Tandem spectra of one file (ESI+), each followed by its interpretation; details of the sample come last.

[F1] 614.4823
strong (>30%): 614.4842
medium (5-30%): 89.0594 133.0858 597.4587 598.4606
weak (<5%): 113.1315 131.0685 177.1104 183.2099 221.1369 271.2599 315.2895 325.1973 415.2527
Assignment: Tentatively CCCCCCCCCCCCCOCCOCCOCCOCCOCCOCCOCCOCCOCCO or a related isomer (C31H64O10, [M+NH4]+). Estimated probability 0.51. Eluted at 398 s.
Chance of each structure for C31H64O10 [M+NH4]+: CCCCCCCCCCCCCOCCOCCOCCOCCOCCOCCOCCOCCOCCO: 0.37; CC(C)CCCCCCCCCCOCCOCCOCCOCCOCCOCCOCCOCCOCCO: 0.06; CCCCCCCCCCC(C)COCCOCCOCCOCCOCCOCCOCCOCCOCCO: 0.04; something else: 0.53
Fragment ions: 89.0594 C4H9O2+; 113.1315 C8H17+; 133.0858 C6H13O3+; 183.2099 C13H27+; 221.1369 C10H21O5+; 315.2895 C19H39O3+; 415.2527 C18H39O10+; 597.4587 C31H65O10+; 614.4842 C31H68NO10+ precursor

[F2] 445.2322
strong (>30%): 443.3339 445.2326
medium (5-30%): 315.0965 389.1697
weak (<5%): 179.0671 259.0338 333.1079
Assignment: Ion formula probably C20H39NaO7P+. Eluted at 398 s.

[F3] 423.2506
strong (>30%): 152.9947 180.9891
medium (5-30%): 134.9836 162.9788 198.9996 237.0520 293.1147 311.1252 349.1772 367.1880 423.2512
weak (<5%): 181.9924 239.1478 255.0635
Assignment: [M+H]+ of C20H39O7P, probably dibutyl 2-dibutoxyphosphorylbutanedioate, CCCCOC(=O)CC(C(=O)OCCCC)P(=O)(OCCCC)OCCCC. Estimated probability 0.76. Eluted at 398 s.
Chance of each structure for C20H39O7P [M+H]+: dibutyl 2-dibutoxyphosphorylbutanedioate, CCCCOC(=O)CC(C(=O)OCCCC)P(=O)(OCCCC)OCCCC: 0.76; something else: 0.24
Fragment ions: 134.9836 C3H4O4P+; 152.9947 C3H6O5P+; 162.9788 C4H4O5P+; 180.9891 C4H6O6P+; 198.9996 C4H8O7P+; 237.0520 C8H14O6P+; 293.1147 C12H22O6P+; 311.1252 C12H24O7P+; 349.1772 C16H30O6P+; 367.1880 C16H32O7P+; 423.2512 C20H40O7P+ precursor

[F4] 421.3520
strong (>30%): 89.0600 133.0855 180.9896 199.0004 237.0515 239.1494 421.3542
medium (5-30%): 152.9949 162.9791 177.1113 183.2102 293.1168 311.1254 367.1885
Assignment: Ion C23H49O6+, likely [M+H]+ of C23H48O6; structure open. Eluted at 400 s.

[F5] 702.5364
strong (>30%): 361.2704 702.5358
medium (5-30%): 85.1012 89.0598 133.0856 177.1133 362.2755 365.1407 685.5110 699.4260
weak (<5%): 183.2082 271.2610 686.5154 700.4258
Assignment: Ion formula probably C35H76NO12+. A better scan would help confirm this. Eluted at 402 s.

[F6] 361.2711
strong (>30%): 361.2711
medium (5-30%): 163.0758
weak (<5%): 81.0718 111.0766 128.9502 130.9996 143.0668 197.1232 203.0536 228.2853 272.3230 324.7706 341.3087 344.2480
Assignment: Tentative formulas, best first: C18H37N2O5+, score 0.10. Eluted at 402 s.

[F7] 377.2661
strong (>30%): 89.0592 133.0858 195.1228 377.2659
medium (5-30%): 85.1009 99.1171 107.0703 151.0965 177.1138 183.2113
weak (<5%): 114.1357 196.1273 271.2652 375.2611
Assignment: The ion is C21H38NaO4+. This ion alone may not settle the call. Estimated probability 0.94. Eluted at 403 s.
Fragment ions: 85.1009 C6H13+; 99.1171 C7H15+; 107.0703 C4H11O3+; 151.0965 C6H15O4+; 183.2113 C13H27+

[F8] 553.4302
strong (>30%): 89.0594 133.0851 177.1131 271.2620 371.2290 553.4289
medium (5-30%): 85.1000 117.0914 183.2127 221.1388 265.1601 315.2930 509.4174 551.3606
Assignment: Ion C29H61O9+, likely [M+H]+ of C29H60O9; structure open. A better scan would help confirm this. Estimated probability 0.90. Eluted at 405 s.
Chance of each structure for C29H60O9 [M+H]+: CCCCCCCCCCCCCOCCOCCOCCOCCOCCOCCOCCOCCO: 0.23; something else: 0.77
Fragment ions: 89.0594 C4H9O2+; 117.0914 C6H13O2+; 133.0851 C6H13O3+; 221.1388 C10H21O5+; 271.2620 C17H35O2+; 371.2290 C16H35O9+; 553.4289 C29H61O9+ precursor

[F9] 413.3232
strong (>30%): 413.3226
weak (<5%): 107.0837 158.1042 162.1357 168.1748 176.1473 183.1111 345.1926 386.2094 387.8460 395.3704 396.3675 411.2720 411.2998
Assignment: Fragments with one fitting formula: 168.1748 C11H22N+. Eluted at 405 s.

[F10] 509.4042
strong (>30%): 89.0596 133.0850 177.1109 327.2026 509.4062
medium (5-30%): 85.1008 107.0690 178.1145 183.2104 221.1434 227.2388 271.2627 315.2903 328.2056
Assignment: Ion C27H57O8+, likely [M+H]+ of C27H56O8; structure open. Estimated probability 0.87. Eluted at 405 s.
Chance of each structure for C27H56O8 [M+H]+: CCCCCCCCCCCCCOCCOCCOCCOCCOCCOCCOCCO: 0.27; CC(C)CCCCCCCCCCOCCOCCOCCOCCOCCOCCOCCO: 0.11; something else: 0.62
Fragment ions: 85.1008 C6H13+; 183.2104 C13H27+; 271.2627 C17H35O2+; 315.2903 C19H39O3+; 327.2026 C14H31O8+; 509.4062 C27H57O8+ precursor

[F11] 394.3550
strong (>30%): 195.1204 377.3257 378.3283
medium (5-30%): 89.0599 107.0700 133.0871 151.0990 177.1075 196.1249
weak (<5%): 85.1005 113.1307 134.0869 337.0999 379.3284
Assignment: Ion C21H48NO5+, likely [M+NH4]+ of C21H44O5; structure open. A better scan would help confirm this. Estimated probability 0.77. Eluted at 408 s.
Chance of each structure for C21H44O5 [M+NH4]+: 2-[2-[2-(2-tridecoxyethoxy)ethoxy]ethoxy]ethanol, CCCCCCCCCCCCCOCCOCCOCCOCCO: 0.17; 2-[2-[2-[2-(11-methyldodecoxy)ethoxy]ethoxy]ethoxy]ethanol, CC(C)CCCCCCCCCCOCCOCCOCCOCCO: 0.07; something else: 0.76
Fragment ions: 107.0700 C4H11O3+; 377.3257 C21H45O5+

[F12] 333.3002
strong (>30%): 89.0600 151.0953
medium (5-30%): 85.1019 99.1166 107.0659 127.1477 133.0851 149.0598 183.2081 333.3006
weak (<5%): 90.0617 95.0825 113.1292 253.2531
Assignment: Ion C19H41O4+, likely [M+H]+ of C19H40O4; structure open. A better scan would help confirm this. Estimated probability 0.93. Eluted at 409 s.
Chance of each structure for C19H40O4 [M+H]+: 2-[2-(2-tridecoxyethoxy)ethoxy]ethanol, CCCCCCCCCCCCCOCCOCCOCCO: 0.46; 2-[2-[2-(11-methyldodecoxy)ethoxy]ethoxy]ethanol, CC(C)CCCCCCCCCCOCCOCCOCCO: 0.04; something else: 0.50
Fragment ions: 85.1019 C6H13+; 99.1166 C7H15+; 127.1477 C9H19+; 151.0953 C6H15O4+; 333.3006 C19H41O4+ precursor

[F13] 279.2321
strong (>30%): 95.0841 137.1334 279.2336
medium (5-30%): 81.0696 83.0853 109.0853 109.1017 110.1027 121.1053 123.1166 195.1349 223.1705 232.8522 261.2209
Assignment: Precursor loses H2O to 261.2209. Fragments with one fitting formula: 123.1166 C9H15+, 109.1017 C8H13+, 83.0853 C6H11+, 81.0696 C6H9+. Eluted at 411 s.

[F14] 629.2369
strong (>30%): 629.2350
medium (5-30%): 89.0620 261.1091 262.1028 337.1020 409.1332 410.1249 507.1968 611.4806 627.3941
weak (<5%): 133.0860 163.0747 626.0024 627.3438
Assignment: Fragments with one fitting formula: 133.0860 C6H13O3+. Often a marker: 133.0860 (polyethylene glycol unit); isomers are possible. Eluted at 412 s.

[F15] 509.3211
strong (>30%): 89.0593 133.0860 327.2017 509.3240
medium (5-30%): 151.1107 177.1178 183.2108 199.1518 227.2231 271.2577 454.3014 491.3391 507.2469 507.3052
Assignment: Fragments with one fitting formula: 133.0860 C6H13O3+, 89.0593 C4H9O2+. Often a marker: 133.0860 (polyethylene glycol unit), 89.0593 (polyethylene glycol unit); isomers are possible. Tentative formulas, best first: C27H45N2O7+, score 0.14. Eluted at 412 s.

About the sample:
Sample origin: Homo sapiens
Acquired on: maXis
Study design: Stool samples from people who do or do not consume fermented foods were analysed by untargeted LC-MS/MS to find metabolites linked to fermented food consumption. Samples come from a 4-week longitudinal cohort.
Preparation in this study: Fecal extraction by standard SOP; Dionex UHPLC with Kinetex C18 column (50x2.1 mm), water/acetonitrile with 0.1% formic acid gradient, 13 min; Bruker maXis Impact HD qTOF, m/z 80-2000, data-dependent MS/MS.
Material: feces
Study: Danone fermentation study
